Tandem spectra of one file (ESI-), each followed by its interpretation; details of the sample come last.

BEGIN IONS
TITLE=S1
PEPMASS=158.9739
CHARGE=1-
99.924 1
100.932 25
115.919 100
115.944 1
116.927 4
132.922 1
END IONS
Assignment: Reads as inorganic or metal-containing ion. Elutes at 5.6 min. Collision energy 30.

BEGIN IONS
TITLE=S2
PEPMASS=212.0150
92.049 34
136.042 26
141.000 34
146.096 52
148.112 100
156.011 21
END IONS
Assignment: Unassigned. The spectrum may be mixed. Elutes at 5.6 min. Collision energy 30.

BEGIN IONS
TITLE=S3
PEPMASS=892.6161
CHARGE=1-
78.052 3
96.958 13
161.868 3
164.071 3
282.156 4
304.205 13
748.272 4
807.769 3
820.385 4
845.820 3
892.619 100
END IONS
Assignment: Ion formula C47H90NO12S-; adduct and structure open. This scan alone may not settle the call. Elutes at 5.6 min. Collision energy 30.

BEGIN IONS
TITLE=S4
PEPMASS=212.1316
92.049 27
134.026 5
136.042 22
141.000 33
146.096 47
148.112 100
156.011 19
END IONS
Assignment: Unknown. The spectrum may be mixed. Elutes at 5.6 min. Collision energy 30.

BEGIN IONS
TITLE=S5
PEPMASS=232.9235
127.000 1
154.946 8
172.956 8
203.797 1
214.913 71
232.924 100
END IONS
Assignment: Reads as inorganic or metal-containing ion. Elutes at 5.6 min. Collision energy 30.

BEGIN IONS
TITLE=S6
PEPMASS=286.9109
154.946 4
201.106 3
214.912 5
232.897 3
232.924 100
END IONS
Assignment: Reads as metal adduct ion. Elutes at 5.6 min. Collision energy 30.

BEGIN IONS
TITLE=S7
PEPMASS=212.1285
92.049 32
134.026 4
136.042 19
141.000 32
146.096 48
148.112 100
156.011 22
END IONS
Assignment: Mass differences fit CH2O2 + H2O to 148.112. The spectrum may be mixed. Elutes at 5.6 min. Collision energy 30.

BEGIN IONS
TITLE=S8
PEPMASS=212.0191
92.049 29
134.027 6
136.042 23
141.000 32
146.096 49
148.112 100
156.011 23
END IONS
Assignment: Not annotated. The spectrum may be mixed. Elutes at 5.6 min. Collision energy 30.

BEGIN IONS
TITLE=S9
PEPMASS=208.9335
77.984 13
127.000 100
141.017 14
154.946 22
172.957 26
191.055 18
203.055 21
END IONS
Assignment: Reads as inorganic or metal-containing ion. This scan alone may not settle the call. Elutes at 5.7 min. Collision energy 30.

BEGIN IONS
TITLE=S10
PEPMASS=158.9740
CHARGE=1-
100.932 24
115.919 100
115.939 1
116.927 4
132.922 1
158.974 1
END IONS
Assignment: Reads as inorganic or metal-containing ion. Elutes at 5.7 min. Collision energy 30.

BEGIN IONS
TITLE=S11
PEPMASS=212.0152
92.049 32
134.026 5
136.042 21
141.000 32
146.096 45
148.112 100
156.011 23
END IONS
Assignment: Unassigned. The spectrum may be mixed. Elutes at 5.7 min. Collision energy 30.

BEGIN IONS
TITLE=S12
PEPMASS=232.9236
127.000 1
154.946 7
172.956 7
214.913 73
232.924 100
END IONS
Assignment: Reads as inorganic or metal-containing ion. Elutes at 5.7 min. Collision energy 30.

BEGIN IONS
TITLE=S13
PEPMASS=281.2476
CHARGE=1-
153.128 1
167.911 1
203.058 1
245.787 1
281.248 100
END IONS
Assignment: Ion formula C18H33O2-; adduct and structure open. Elutes at 5.7 min. Collision energy 30.

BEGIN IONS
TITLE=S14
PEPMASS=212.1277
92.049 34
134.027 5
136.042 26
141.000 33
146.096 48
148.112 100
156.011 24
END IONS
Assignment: Mass differences fit CH2O2 + H2O to 148.112. The spectrum may be mixed. Elutes at 5.7 min. Collision energy 30.

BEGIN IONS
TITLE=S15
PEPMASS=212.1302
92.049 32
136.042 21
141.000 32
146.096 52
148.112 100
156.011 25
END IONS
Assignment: Unassigned. The spectrum may be mixed. Elutes at 5.7 min. Collision energy 30.

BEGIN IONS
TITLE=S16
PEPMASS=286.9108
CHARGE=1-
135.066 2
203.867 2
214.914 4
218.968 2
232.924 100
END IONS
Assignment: Reads as inorganic or metal-containing ion. Elutes at 5.7 min. Collision energy 30.

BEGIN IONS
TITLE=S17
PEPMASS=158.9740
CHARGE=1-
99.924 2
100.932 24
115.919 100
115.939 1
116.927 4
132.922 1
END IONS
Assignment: Reads as inorganic or metal-containing ion. Elutes at 5.7 min. Collision energy 30.

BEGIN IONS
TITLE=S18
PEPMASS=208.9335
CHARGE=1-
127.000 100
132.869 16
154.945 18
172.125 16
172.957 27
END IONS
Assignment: Reads as inorganic or metal-containing ion. This scan alone may not settle the call. Elutes at 5.7 min. Collision energy 30.

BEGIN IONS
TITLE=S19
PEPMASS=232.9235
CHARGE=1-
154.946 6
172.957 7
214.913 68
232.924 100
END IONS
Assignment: Reads as inorganic or metal-containing ion. Elutes at 5.7 min. Collision energy 30.

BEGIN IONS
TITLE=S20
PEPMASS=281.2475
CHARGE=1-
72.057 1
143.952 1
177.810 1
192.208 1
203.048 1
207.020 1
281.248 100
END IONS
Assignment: Ion formula probably C18H33O2-. Elutes at 5.7 min. Collision energy 30.

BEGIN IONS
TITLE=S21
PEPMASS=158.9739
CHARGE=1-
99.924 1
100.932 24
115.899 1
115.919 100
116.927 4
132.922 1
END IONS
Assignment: Reads as inorganic or metal-containing ion. Elutes at 5.7 min. Collision energy 30.

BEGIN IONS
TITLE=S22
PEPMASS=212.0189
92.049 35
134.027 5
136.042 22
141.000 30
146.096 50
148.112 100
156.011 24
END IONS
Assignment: Unassigned. The spectrum may be mixed. Elutes at 5.7 min. Collision energy 30.

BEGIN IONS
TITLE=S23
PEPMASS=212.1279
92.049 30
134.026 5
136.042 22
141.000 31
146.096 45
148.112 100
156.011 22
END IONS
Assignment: Mass differences fit CH2O2 + H2O to 148.112. The spectrum may be mixed. Elutes at 5.7 min. Collision energy 30.

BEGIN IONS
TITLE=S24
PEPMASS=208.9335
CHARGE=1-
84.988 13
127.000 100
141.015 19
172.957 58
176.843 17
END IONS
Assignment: Reads as inorganic or metal-containing ion. This scan alone may not settle the call. Elutes at 5.7 min. Collision energy 30.

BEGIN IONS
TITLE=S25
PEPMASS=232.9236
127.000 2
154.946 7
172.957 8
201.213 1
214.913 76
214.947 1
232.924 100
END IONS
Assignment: Reads as inorganic or metal-containing ion. Elutes at 5.7 min. Collision energy 30.

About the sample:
Acquired on: Thermo Q Exactive Plus Orbitrap
Preparation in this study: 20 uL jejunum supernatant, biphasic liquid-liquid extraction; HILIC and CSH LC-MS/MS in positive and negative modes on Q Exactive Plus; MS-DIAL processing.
Method: CSH, negative mode
Run type: pooled QC
This injection: material: Jejunum
Dataset: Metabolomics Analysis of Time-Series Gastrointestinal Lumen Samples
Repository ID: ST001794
